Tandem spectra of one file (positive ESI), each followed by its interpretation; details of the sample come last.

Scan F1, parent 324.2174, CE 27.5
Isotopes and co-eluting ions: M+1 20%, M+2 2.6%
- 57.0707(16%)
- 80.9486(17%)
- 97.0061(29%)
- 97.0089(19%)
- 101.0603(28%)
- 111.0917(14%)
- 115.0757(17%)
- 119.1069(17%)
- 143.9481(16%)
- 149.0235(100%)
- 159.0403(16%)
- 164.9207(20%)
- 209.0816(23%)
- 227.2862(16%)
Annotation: Ion formula C18H30NO4+; adduct and structure open. A better scan would help confirm this. (p = 0.94). RT = 2073 s.
Ranked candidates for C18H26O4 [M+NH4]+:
- 2-O-heptyl 1-O-propyl benzene-1,2-dicarboxylate, CCCCCCCOC(=O)c1ccccc1C(=O)OCCC, p=13%
- CCCOC(=O)c1ccccc1C(=O)OC(C(C)C)C(C)C, p=5%
- 4-O-heptyl 1-O-propyl benzene-1,4-dicarboxylate, CCCCCCCOC(=O)c1ccc(C(=O)OCCC)cc1, p=4%
- something else, p=78%
Fragment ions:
- 209.0816 = C11H13O4+
- 149.0235 = C8H5O3+
- 119.1069 = C6H15O2+
- 115.0757 = C6H11O2+
- 101.0603 = C5H9O2+
- 57.0707 = C4H9+

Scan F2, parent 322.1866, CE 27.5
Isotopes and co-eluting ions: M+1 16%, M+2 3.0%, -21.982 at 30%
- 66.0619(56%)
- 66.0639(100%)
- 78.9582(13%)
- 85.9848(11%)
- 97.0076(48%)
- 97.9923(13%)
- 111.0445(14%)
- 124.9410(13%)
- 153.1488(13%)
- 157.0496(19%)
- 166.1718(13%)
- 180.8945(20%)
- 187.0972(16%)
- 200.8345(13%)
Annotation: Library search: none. No confident formula. Fragments with one fitting formula: 111.0445 C6H7O2+. RT = 2074 s

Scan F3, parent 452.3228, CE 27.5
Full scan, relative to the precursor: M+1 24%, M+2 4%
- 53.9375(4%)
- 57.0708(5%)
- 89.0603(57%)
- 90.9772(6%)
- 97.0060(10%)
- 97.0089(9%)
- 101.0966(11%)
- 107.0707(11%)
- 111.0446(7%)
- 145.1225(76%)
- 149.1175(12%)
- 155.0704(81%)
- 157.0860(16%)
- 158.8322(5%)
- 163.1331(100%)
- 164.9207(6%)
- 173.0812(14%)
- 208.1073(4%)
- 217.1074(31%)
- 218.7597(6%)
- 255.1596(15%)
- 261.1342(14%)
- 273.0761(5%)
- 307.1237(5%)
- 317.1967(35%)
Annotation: Tentatively Bis[2-(2-butoxyethoxy)ethyl] hexandioate, CCCCOCCOCCOC(=O)CCCCC(=O)OCCOCCOCCCC (C22H42O8, [M+NH4]+). (p = 0.69). RT = 2076 s.
Ranked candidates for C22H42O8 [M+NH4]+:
- Bis[2-(2-butoxyethoxy)ethyl] hexandioate, CCCCOCCOCCOC(=O)CCCCC(=O)OCCOCCOCCCC, p=69%
- something else, p=31%
Fragment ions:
- 217.1074 = C10H17O5+
- 173.0812 = C8H13O4+
- 163.1331 = C8H19O3+
- 157.0860 = C8H13O3+
- 155.0704 = C8H11O3+
- 149.1175 = C7H17O3+
- 145.1225 = C8H17O2+
- 111.0446 = C6H7O2+
- 107.0707 = C4H11O3+
- 101.0966 = C6H13O+
- 89.0603 = C4H9O2+
- 57.0708 = C4H9+

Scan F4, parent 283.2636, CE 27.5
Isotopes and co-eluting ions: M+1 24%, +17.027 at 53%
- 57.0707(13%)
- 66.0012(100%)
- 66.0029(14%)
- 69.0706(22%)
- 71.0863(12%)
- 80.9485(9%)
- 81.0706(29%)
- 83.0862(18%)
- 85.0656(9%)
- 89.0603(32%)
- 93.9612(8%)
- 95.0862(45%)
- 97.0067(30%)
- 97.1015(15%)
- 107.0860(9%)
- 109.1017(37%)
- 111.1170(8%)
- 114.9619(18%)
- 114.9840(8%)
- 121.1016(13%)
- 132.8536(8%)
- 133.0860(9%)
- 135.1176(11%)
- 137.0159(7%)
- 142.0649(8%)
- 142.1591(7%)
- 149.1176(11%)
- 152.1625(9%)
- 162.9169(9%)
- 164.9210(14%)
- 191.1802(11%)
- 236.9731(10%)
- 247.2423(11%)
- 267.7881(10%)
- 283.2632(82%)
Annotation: C18H35O2+; most likely C18H34O2 as [M+H]+. No structure assigned. (p = 0.86). RT = 2076 s.
Fragment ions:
- 283.2632 = C18H35O2+ precursor
- 247.2423 = C18H31+ (2 H2O lost)
- 135.1176 = C10H15+
- 121.1016 = C9H13+
- 111.1170 = C8H15+
- 109.1017 = C8H13+
- 107.0860 = C8H11+
- 97.1015 = C7H13+
- 95.0862 = C7H11+
- 85.0656 = C5H9O+
- 83.0862 = C6H11+
- 81.0706 = C6H9+
- 71.0863 = C5H11+
- 69.0706 = C5H9+
- 57.0707 = C4H9+

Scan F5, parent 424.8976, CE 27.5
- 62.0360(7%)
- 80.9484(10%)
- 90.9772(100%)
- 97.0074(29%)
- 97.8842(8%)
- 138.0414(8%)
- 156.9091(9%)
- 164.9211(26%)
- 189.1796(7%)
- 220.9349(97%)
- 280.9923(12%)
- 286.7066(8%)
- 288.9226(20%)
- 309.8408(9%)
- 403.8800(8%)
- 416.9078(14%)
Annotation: Likely inorganic or metal-containing ion. A better scan would help confirm this. (p = 0.78) The spectrum may be mixed. RT = 2077 s

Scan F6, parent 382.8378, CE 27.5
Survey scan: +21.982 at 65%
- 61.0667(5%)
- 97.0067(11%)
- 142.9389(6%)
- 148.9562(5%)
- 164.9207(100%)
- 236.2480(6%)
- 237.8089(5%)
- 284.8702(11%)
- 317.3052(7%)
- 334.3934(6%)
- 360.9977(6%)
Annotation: Likely inorganic or metal-containing ion. (p = 0.80). RT = 2078 s

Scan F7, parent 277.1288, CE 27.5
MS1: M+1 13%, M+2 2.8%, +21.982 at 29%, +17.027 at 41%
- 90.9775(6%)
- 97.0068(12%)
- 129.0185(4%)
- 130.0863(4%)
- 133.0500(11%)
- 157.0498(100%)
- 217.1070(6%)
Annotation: [M+H]+ of C12H20O7, probably Triethyl citrate, CCOC(=O)CC(O)(CC(=O)OCC)C(=O)OCC. Likely class: Carboxylic acids and derivatives. (p = 0.86). RT = 2078 s.
Ranked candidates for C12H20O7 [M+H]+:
- Triethyl citrate, CCOC(=O)CC(O)(CC(=O)OCC)C(=O)OCC, p=86%
- something else, p=14%
Fragment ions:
- 217.1070 = C10H17O5+ (C2H4O2 lost)
- 157.0498 = C7H9O4+
- 133.0500 = C5H9O4+
- 129.0185 = C5H5O4+

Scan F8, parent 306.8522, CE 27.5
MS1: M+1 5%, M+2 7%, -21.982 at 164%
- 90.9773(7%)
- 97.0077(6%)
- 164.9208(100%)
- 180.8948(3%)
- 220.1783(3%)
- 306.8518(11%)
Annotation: Likely inorganic or metal-containing ion. (p = 0.80). RT = 2079 s

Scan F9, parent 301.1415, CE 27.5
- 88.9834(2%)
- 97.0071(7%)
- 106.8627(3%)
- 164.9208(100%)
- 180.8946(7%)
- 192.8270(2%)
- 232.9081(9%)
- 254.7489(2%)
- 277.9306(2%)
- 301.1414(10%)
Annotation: Ion formula C16H22NaO4+; adduct and structure open. This ion alone may not settle the call. Much of the strong signal is not assigned to this ion. The spectrum may be mixed. RT = 2080 s

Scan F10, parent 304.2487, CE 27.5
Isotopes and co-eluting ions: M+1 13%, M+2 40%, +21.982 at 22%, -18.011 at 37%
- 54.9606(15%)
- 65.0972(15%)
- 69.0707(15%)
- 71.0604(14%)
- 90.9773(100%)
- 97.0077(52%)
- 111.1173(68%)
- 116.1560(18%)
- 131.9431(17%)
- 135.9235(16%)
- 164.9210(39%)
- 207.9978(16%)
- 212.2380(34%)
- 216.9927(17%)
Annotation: Ion formula probably C16H34NO4+. A better scan would help confirm this. Much of the strong signal is not assigned to this ion. RT = 2080 s

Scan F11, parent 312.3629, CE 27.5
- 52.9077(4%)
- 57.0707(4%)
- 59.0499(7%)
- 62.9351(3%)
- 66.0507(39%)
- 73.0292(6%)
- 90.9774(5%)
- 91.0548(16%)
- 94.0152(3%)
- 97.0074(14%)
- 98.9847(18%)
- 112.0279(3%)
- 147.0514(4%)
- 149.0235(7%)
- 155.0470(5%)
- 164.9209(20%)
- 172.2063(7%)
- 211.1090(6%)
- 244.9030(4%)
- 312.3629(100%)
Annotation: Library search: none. No confident formula. Fragments with one fitting formula: 172.2063 C11H26N+, 91.0548 C7H7+. The spectrum may be mixed. RT = 2080 s

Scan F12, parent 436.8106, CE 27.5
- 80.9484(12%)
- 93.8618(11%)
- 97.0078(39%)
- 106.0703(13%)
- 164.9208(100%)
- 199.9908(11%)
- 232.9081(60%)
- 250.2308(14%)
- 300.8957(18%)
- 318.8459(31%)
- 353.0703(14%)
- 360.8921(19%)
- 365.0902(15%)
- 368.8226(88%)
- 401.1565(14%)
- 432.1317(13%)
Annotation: Likely inorganic or metal-containing ion. (p = 0.80) The spectrum may be mixed. RT = 2080 s

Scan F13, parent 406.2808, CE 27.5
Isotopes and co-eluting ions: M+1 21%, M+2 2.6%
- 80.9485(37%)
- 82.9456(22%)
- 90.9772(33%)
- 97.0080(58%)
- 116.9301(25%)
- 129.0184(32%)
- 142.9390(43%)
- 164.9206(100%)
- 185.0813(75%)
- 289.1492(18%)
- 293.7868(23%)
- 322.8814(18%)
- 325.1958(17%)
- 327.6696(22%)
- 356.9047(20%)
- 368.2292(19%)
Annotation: Ion formula probably C20H40NO7+. This spectrum alone may not be enough to confirm it. Much of the strong signal is not assigned to this ion. RT = 2081 s

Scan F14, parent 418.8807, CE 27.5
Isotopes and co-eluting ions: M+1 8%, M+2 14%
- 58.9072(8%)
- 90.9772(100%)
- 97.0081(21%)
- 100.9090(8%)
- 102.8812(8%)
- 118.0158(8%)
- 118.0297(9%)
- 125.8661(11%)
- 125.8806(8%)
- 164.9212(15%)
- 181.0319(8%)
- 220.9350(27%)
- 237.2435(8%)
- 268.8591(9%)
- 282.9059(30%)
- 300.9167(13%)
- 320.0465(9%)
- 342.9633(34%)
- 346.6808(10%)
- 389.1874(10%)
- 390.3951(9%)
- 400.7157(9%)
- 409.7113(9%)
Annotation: Likely inorganic or metal-containing ion. (p = 0.80). RT = 2081 s

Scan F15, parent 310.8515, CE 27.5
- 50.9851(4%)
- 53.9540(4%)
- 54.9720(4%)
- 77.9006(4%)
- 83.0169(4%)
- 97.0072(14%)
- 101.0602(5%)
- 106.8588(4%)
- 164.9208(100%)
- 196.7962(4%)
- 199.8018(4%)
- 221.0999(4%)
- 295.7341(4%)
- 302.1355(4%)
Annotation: Likely inorganic or metal-containing ion. A better scan would help confirm this. (p = 0.78). RT = 2083 s

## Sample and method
MS platform: Thermo Q Exactive Orbitrap
Method: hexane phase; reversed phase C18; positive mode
Run type: blank
Study: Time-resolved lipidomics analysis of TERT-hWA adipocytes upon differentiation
